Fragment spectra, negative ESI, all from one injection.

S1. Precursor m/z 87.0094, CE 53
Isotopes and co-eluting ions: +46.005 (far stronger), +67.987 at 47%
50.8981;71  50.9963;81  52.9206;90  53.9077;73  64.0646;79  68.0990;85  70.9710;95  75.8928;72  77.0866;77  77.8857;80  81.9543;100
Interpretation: Reads as inorganic or metal-containing ion. Eluted at 13.0 min.

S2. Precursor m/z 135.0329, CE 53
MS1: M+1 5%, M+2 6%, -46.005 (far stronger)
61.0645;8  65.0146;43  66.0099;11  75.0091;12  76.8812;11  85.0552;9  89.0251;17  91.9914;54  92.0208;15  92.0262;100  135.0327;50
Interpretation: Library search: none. Formula: undetermined. Mass differences fit HNCO to 92.0262. Eluted at 7.9 min.

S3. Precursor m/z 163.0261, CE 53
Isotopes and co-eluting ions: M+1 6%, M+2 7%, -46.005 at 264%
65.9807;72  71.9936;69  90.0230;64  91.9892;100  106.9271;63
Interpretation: Ion formula probably C6H3N4O2-. Some main peaks are unassigned, so the spectrum may be mixed. Eluted at 12.8 min.

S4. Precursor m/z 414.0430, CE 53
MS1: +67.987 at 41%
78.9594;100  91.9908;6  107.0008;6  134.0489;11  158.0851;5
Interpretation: Ion C11H12F3N5O7P-, likely [M-H]- of C11H13F3N5O7P; structure open. Eluted at 11.7 min.
Peak assignments: 78.9594 = O3P-
Ranked candidates for C11H13F3N5O7P [M-H]-: Nc1ncnc2c1ncn2C1OC(COP(=O)(O)OC(F)(F)F)C(O)C1O (in silico) (20%) | none of these (80%)

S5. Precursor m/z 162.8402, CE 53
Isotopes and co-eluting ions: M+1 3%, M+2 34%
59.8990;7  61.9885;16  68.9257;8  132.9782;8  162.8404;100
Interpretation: Reads as inorganic or metal-containing ion. Eluted at 17.6 min.

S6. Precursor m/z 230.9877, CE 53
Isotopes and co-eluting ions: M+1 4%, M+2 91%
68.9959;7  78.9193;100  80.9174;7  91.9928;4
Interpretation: Reads as inorganic or metal-containing ion. Eluted at 7.3 min.

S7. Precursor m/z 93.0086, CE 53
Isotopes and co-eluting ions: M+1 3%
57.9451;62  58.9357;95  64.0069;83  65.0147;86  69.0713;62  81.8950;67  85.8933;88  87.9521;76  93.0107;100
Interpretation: Reads as inorganic or metal-containing ion. Eluted at 14.6 min.

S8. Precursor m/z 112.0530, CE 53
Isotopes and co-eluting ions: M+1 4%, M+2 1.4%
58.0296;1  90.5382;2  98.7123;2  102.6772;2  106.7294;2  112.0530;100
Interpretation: Ion formula probably C2H11NO2P-. This ion alone may not settle the call. Eluted at 12.9 min.

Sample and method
MS platform: Thermo Q Exactive Orbitrap
Study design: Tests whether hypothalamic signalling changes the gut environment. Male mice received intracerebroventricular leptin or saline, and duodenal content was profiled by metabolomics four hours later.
Run type: pooled QC
Run details: sample source: Quality Control; treatment group: Quality Control; chromatography: HILIC; Merck SeQuant ZIC-HILIC (150 x 2.1 mm, 5 µm)
Project: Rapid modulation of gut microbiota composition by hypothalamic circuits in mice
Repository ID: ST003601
